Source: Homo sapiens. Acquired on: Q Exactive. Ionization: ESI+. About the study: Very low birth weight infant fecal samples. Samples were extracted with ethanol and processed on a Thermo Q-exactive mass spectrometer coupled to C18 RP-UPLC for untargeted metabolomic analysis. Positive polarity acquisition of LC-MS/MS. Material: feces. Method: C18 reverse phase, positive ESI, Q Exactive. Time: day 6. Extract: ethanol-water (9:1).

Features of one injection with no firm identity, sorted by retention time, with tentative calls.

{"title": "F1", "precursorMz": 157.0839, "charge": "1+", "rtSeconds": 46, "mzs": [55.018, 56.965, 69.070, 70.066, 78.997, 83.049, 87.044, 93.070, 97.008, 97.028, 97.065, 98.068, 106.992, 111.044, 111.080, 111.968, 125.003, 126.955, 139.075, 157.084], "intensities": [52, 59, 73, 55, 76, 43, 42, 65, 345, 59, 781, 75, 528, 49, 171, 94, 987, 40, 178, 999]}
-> Tentative composition C6H14NaO3+. A better scan would help confirm this.

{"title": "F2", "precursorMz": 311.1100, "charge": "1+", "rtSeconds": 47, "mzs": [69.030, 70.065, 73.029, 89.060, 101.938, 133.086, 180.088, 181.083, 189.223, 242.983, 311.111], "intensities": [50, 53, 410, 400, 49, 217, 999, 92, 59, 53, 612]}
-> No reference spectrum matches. No confident formula. Small ions: 89.060 C4H9O2+, 73.029 C3H5O2+, 70.065 C4H8N+. Commonly read as 89.060 (polyethylene glycol unit), though other structures fit.

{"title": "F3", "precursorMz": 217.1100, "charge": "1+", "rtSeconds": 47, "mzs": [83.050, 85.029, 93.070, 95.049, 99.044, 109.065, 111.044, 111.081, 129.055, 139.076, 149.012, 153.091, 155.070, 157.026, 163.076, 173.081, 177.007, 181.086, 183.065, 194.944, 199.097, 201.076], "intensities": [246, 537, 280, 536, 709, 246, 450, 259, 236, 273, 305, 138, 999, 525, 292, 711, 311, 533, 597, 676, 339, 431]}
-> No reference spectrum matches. No confident formula. Small ions: 93.070 C7H9+, 83.050 C5H7O+.

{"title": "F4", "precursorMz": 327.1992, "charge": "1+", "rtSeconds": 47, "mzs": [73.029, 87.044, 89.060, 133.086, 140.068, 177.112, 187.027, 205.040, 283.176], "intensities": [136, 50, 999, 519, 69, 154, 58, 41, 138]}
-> [M+H]+ of C14H30O8; best candidate, uncertain: heptaethylene glycol, OCCOCCOCCOCCOCCOCCOCCO. Class: Organooxygen compounds. Estimated probability 0.59.
Possible structures for C14H30O8 [M+H]+ (probability): heptaethylene glycol, OCCOCCOCCOCCOCCOCCOCCO 59% | not listed 41%
Peak assignments: 73.029 C3H5O2+ | 87.044 C4H7O2+ | 89.060 C4H9O2+ | 133.086 C6H13O3+ | 177.112 C8H17O4+ | 283.176 C12H27O7+ (loss of C2H4O)

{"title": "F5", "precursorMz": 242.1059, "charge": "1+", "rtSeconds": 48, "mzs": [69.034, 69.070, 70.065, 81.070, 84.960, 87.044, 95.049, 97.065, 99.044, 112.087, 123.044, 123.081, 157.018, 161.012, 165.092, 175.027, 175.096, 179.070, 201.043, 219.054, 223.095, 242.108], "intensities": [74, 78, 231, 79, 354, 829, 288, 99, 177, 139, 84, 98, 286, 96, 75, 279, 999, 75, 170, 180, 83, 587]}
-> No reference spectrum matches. No confident formula. Small ions: 81.070 C6H9+, 70.065 C4H8N+, 69.070 C5H9+, 69.034 C4H5O+. Commonly read as 70.065 (proline immonium), though other structures fit.

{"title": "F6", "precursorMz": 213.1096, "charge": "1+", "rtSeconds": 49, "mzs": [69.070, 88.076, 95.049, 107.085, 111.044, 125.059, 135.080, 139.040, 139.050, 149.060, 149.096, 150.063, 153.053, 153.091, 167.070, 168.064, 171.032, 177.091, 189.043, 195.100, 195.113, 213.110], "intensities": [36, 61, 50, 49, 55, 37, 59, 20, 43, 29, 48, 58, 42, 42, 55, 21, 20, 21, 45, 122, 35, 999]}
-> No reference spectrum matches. No confident formula. Mass differences fit H2O to 195.100. Small ions: 139.050 C6H7N2O2+, 139.040 C7H7O3+, 88.076 C4H10NO+, 69.070 C5H9+.

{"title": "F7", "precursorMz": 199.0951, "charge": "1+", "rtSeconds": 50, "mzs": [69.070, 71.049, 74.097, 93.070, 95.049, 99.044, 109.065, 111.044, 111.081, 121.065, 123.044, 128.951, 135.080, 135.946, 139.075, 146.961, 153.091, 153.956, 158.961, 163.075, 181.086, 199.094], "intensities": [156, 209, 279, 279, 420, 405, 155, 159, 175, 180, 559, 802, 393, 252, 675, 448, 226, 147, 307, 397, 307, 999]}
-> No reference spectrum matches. No confident formula. Mass differences fit H2O to 181.086, CH2O2 to 153.091. Small ions: 93.070 C7H9+, 69.070 C5H9+.

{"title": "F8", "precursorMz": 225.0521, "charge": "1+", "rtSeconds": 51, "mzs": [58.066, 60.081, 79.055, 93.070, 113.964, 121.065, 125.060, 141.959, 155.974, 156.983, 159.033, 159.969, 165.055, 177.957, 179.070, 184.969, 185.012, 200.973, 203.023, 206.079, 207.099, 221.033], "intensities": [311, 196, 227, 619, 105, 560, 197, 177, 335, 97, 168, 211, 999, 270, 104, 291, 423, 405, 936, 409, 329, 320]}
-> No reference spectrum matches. No confident formula. Small ions: 79.055 C6H7+, 58.066 C3H8N+.
